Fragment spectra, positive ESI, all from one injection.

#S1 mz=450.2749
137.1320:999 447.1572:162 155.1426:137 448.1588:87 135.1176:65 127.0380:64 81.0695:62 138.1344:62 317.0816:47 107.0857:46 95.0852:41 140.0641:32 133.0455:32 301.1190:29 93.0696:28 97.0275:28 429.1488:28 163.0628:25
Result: Best ion formula, uncertain: C27H36N3O3+. It comes off at 261 s.
Peaks: m/z 155.1426 C10H19O+; m/z 137.1320 C10H17+; m/z 135.1176 C10H15+; m/z 107.0857 C8H11+; m/z 95.0852 C7H11+; m/z 81.0695 C6H9+
Chance of each structure for C27H35N3O3 [M+H]+: CC1CC2CC(C1)CC(N1C3CCCC1CC(n1c(=O)c(C(=O)O)nc4ccccc41)C3)C2: 13%; O=C(O)c1nc2ccccc2n(C2CC3CCCC(C2)N3C2CCC3CCC(CC3)C2)c1=O: 6%; CC1CC2CCCC(C1)C2N1C2CCCC1CC(n1c(=O)c(C(=O)O)nc3ccccc31)C2: 5%; CC1CCC2CC1CC(N1C3CCCC1CC(n1c(=O)c(C(=O)O)nc4ccccc41)C3)C2: 4%; CCOC(=O)C1CCc2c(c(C(=O)NC3C4(C)CCC(C4)C3(C)C)nn2-c2ccccc2)C1: 4%; none of these: 68%

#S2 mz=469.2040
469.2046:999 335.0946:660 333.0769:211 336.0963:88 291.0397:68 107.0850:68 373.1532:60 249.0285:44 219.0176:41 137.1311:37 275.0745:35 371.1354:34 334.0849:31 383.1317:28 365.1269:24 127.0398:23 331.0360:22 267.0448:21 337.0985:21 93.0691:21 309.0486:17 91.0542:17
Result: C21H34NaO10+; most likely C21H34O10 as [M+Na]+. No structure assigned. A better scan would help confirm this. It comes off at 261 s.
Peaks: m/z 469.2046 C21H34NaO10+ (precursor); m/z 383.1317 C16H24NaO9+; m/z 335.0946 C11H20NaO10+; m/z 275.0745 C9H16NaO8+; m/z 107.0850 C8H11+

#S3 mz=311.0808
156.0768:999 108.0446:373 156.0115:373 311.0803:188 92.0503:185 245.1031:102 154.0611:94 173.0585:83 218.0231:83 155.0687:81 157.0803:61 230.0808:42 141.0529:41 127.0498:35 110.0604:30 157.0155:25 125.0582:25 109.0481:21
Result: Likely Sulfadimethoxine, COc1cc(NS(=O)(=O)c2ccc(N)cc2)nc(OC)n1 (C12H14N4O4S, [M+H]+). It comes off at 263 s.
Peaks: m/z 311.0803 C12H15N4O4S+ (precursor); m/z 245.1031 C12H13N4O2+; m/z 218.0231 C6H8N3O4S+ (piece *S(=O)(=O)Nc1cc(OC)nc(OC)n1); m/z 156.0768 C6H10N3O2+ (piece *Nc1cc(OC)nc(OC)n1); m/z 156.0115 C6H6NO2S+ (piece *S(=O)(=O)c1ccc(N)cc1); m/z 154.0611 C6H8N3O2+ (piece *Nc1cc(OC)nc(OC)n1); m/z 108.0446 C6H6NO+; m/z 92.0503 C6H6N+ (piece *c1ccc(N)cc1)
Chance of each structure for C12H14N4O4S [M+H]+: Sulfadimethoxine, COc1cc(NS(=O)(=O)c2ccc(N)cc2)nc(OC)n1: 79%; sulphamoprine, COc1cc(OC)nc(NS(=O)(=O)c2ccc(N)cc2)n1: 9%; Sulfadoxine, COc1ncnc(NS(=O)(=O)c2ccc(N)cc2)c1OC: 5%; none of these: 7%

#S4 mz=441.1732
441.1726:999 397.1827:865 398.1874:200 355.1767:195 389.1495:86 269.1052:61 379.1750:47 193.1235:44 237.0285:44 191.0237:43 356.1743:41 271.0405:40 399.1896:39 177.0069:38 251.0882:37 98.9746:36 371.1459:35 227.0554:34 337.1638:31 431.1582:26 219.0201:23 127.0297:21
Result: C19H30NaO10+; most likely C19H30O10 as [M+Na]+. No structure assigned. A better scan would help confirm this. It comes off at 268 s.
Peaks: m/z 441.1726 C19H30NaO10+ (precursor); m/z 397.1827 C18H30NaO8+; m/z 251.0882 C11H16NaO5+
Chance of each structure for C19H30O10 [M+Na]+: CC(C)C1=CC(OC2OC(COC(=O)CC(=O)O)C(O)C(O)C2O)C(C)(O)CC1: 15%; C=CC(C)(O)CCC=C(C)COC1OC(COC(=O)CC(=O)O)C(O)C(O)C1O (in silico): 4%; none of these: 81%

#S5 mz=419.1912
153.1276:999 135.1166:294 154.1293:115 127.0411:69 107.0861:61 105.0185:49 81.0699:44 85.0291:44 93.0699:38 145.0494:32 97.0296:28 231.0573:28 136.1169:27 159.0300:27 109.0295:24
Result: Best ion formula, uncertain: C19H31O10+. It comes off at 269 s.
Peaks: m/z 153.1276 C10H17O+; m/z 135.1166 C10H15+; m/z 107.0861 C8H11+; m/z 105.0185 C3H5O4+; m/z 85.0291 C4H5O2+; m/z 81.0699 C6H9+

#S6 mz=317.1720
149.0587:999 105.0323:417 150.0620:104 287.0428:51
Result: Best ion formula, uncertain: C17H26NaO4+. A better scan would help confirm this. It comes off at 347 s.
Peaks: m/z 149.0587 C9H9O2+

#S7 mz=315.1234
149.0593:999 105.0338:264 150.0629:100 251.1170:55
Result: Likely Diethylene glycol dibenzoate, O=C(OCCOCCOC(=O)c1ccccc1)c1ccccc1 (C18H18O5, [M+H]+). It comes off at 370 s.
Peaks: m/z 149.0593 C9H9O2+ (piece *CCOC(=O)c1ccccc1); m/z 105.0338 C7H5O+ benzoyl
Chance of each structure for C18H18O5 [M+H]+: Diethylene glycol dibenzoate, O=C(OCCOCCOC(=O)c1ccccc1)c1ccccc1: 84%; none of these: 16%

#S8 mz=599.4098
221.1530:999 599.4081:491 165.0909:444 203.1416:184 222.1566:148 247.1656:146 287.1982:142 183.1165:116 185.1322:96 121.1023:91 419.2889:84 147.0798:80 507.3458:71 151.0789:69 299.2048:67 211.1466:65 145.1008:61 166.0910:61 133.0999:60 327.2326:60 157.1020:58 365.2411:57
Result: Best ion formula, uncertain: C40H55O4+. This spectrum alone may not be enough to confirm it. It comes off at 442 s.
Peaks: m/z 599.4081 C40H55O4+ (precursor); m/z 507.3458 C33H47O4+; m/z 327.2326 C22H31O2+; m/z 221.1530 C14H21O2+; m/z 185.1322 C14H17+; m/z 183.1165 C14H15+; m/z 165.0909 C10H13O2+; m/z 157.1020 C12H13+; m/z 147.0798 C10H11O+; m/z 145.1008 C11H13+

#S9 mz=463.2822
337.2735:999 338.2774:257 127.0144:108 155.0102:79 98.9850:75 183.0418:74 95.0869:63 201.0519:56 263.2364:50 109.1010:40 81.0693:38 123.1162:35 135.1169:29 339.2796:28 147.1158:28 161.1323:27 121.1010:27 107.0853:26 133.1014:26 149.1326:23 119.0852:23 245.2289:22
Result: Tentatively CCCCCC=CCC=CCCCCCCCC(=O)OCC(O)COP(=O)(O)OCC or a related isomer (C23H43O7P, [M+H]+). It comes off at 448 s.
Peaks: m/z 337.2735 C21H37O3+; m/z 263.2364 C18H31O+; m/z 201.0519 C5H14O6P+; m/z 183.0418 C5H12O5P+; m/z 155.0102 C3H8O5P+; m/z 98.9850 H4O4P+
Chance of each structure for C23H43O7P [M+H]+: CCCCCC=CCC=CCCCCCCCC(=O)OCC(O)COP(=O)(O)OCC: 41%; CCCCCC=CCC=CCCCCCCCC(=O)OC(CO)COP(=O)(O)OCC (in silico): 5%; none of these: 54%

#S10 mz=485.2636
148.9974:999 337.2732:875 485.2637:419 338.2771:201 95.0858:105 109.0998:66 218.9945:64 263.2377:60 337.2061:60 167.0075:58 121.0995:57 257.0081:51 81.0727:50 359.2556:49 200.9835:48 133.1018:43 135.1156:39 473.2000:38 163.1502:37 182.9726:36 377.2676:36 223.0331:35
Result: Tentatively CCCCCC=CCC=CCCCCCCCC(=O)OCC(O)COP(=O)(O)OCC or a related isomer (C23H43O7P, [M+Na]+). It comes off at 449 s.
Peaks: m/z 485.2637 C23H43NaO7P+ (precursor); m/z 359.2556 C21H36NaO3+; m/z 337.2732 C21H37O3+; m/z 263.2377 C18H31O+; m/z 167.0075 C2H9NaO5P+; m/z 148.9974 C2H7NaO4P+; m/z 133.1018 C10H13+; m/z 95.0858 C7H11+
Chance of each structure for C23H43O7P [M+Na]+: CCCCCC=CCC=CCCCCCCCC(=O)OCC(O)COP(=O)(O)OCC: 35%; CCCCCC=CCC=CCCCCCCCC(=O)OCC(O)COP(=O)(OC)OC (in silico): 7%; none of these: 58%

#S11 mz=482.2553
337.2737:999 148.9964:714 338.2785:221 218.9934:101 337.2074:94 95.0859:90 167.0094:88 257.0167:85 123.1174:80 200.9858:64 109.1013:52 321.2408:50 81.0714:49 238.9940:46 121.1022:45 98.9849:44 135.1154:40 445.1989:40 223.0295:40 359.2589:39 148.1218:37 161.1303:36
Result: Small ions: 109.1013 C8H13+, 95.0859 C7H11+. It comes off at 451 s.

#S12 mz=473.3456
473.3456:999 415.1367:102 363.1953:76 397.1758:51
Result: Best ion formula, uncertain: C24H50NaO7+. This ion alone may not settle the call. It comes off at 469 s.

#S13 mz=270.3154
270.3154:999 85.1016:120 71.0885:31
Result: Composition C18H40N+; not identified further. Likely class: Organonitrogen compounds. It comes off at 469 s.
Peaks: m/z 270.3154 C18H40N+ (precursor); m/z 85.1016 C6H13+

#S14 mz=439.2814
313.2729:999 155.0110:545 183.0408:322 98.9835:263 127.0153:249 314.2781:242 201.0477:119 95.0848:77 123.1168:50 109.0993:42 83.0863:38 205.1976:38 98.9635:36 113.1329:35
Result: Tentatively CCCCCCCCCCCCCCCC(=O)OCC(O)COP(=O)(O)OCC or a related isomer (C21H43O7P, [M+H]+). Likely class: Glycerophospholipids. It comes off at 475 s.
Peaks: m/z 313.2729 C19H37O3+; m/z 183.0408 C5H12O5P+; m/z 155.0110 C3H8O5P+; m/z 127.0153 C2H8O4P+; m/z 123.1168 C9H15+; m/z 98.9835 H4O4P+; m/z 95.0848 C7H11+
Chance of each structure for C21H43O7P [M+H]+: CCCCCCCCCCCCCCCC(=O)OCC(O)COP(=O)(O)OCC: 69%; CCCCCCCCCCCCCCCC(=O)OCC(O)COP(=O)(OC)OC: 7%; none of these: 24%

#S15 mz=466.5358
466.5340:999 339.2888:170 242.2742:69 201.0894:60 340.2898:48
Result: Best ion formula, uncertain: C32H68N+. A better scan would help confirm this. It comes off at 477 s.

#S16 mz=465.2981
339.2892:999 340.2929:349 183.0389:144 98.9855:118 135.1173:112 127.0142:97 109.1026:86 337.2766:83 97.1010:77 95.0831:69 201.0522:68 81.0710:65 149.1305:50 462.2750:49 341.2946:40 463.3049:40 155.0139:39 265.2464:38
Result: C23H46O7P+; most likely C23H45O7P as [M+H]+. No structure assigned. This ion alone may not settle the call. It comes off at 480 s.
Peaks: m/z 339.2892 C21H39O3+; m/z 201.0522 C5H14O6P+; m/z 135.1173 C10H15+; m/z 97.1010 C7H13+

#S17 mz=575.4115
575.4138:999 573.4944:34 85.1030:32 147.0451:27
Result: Best ion formula, uncertain: C29H60NaO9+. This ion alone may not settle the call. It comes off at 490 s.

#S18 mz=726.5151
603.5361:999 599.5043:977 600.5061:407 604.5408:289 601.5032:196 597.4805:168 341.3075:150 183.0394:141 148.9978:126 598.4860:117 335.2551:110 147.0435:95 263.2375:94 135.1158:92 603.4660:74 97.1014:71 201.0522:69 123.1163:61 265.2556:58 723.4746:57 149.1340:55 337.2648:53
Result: Tentatively CCC=CCC=CCC=CCCCCCC(=O)OC(COC(=O)CCCCCCCCCC=CCCCCCCCC)COP(=O)(O)OCC or a related isomer (C41H73O8P, [M+H]+). The selected precursor is its M+1 isotope peak. It comes off at 524 s.

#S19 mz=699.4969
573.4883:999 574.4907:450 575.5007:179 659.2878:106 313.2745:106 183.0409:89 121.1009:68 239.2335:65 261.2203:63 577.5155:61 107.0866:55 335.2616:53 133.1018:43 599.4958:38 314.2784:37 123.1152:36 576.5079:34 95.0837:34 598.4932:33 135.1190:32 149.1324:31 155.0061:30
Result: Tentatively CCC=CCC=CCC=CCCCCCCCC(=O)OC(COC(=O)CCCCCCCCCCCCCCC)COP(=O)(O)OCC or a related isomer (C39H71O8P, [M+H]+). A better scan would help confirm this. It comes off at 529 s.
Peaks: m/z 573.4883 C37H65O4+; m/z 313.2745 C19H37O3+; m/z 261.2203 C18H29O+; m/z 183.0409 C5H12O5P+; m/z 133.1018 C10H13+; m/z 121.1009 C9H13+
Chance of each structure for C39H71O8P [M+H]+: CCC=CCC=CCC=CCCCCCCCC(=O)OC(COC(=O)CCCCCCCCCCCCCCC)COP(=O)(O)OCC: 41%; none of these: 59%

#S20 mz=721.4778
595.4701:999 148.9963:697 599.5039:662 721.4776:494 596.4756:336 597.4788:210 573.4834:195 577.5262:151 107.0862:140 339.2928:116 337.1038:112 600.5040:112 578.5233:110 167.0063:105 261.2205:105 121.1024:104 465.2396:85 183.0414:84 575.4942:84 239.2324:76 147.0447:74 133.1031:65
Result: C39H71NaO8P+; most likely C39H71O8P as [M+Na]+. No structure assigned. It comes off at 532 s.
Peaks: m/z 721.4776 C39H71NaO8P+ (precursor); m/z 573.4834 C35H66NaO4+; m/z 261.2205 C18H29O+; m/z 147.0447 C9H7O2+; m/z 107.0862 C8H11+
Chance of each structure for C39H71O8P [M+Na]+: CCC=CCC=CCC=CCCCCCCCC(=O)OC(COC(=O)CCCCCCCCCCCCCCC)COP(=O)(O)OCC: 30%; CCCCCC=CCCCCCCCC(=O)OCC(COP(=O)(O)OCC)OC(=O)CCCCCCCC=CCC=CCCCCCC: 5%; CCC=CCC=CCC=CCCCCCCCCCC(=O)OC(COC(=O)CCCCCCCCCCCCC)COP(=O)(O)OCC: 4%; none of these: 61%

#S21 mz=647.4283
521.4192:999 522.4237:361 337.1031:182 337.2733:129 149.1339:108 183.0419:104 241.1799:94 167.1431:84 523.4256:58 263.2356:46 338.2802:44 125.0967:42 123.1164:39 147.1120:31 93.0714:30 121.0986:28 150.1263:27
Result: C34H64O9P+; most likely C34H63O9P as [M+H]+. No structure assigned. It comes off at 544 s.
Peaks: m/z 521.4192 C32H57O5+; m/z 337.2733 C21H37O3+; m/z 241.1799 C14H25O3+; m/z 183.0419 C5H12O5P+; m/z 167.1431 C11H19O+; m/z 125.0967 C8H13O+
Chance of each structure for C34H63O9P [M+H]+: CCCCCC=CCC=CCCCCCCCC(=O)OC(COC(=O)CCCCCCCCCCO)COP(=O)(O)OCC (in silico): 11%; CCCCCC=CCC=CCCCCCCCC(=O)OCC(COP(=O)(O)OCC)OC(=O)CCCCCCCCCCO (in silico): 5%; none of these: 84%

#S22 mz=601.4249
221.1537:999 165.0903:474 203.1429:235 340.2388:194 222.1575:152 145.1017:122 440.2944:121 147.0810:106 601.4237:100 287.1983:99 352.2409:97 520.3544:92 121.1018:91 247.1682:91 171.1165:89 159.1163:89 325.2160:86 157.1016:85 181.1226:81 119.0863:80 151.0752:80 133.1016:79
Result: Best ion formula, uncertain: C40H57O4+. It comes off at 548 s.
Peaks: m/z 601.4237 C40H57O4+ (precursor); m/z 340.2388 C23H32O2+•; m/z 325.2160 C22H29O2+; m/z 221.1537 C14H21O2+; m/z 203.1429 C14H19O+; m/z 181.1226 C11H17O2+; m/z 171.1165 C13H15+; m/z 165.0903 C10H13O2+; m/z 159.1163 C12H15+; m/z 157.1016 C12H13+; m/z 151.0752 C9H11O2+; m/z 147.0810 C10H11O+; m/z 145.1017 C11H13+; m/z 133.1016 C10H13+; m/z 121.1018 C9H13+; m/z 119.0863 C9H11+

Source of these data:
Source given for the study: food metagenome
MS platform: maXis
Study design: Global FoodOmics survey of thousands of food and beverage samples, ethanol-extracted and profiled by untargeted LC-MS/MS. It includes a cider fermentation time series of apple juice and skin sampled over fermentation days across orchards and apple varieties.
Extract: ethanol-water
Material: food
Method: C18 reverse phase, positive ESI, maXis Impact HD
Project: GFOP - Food - Plate1-26;28
Keywords: Food, Global FoodOmics, GFOP, Beverage
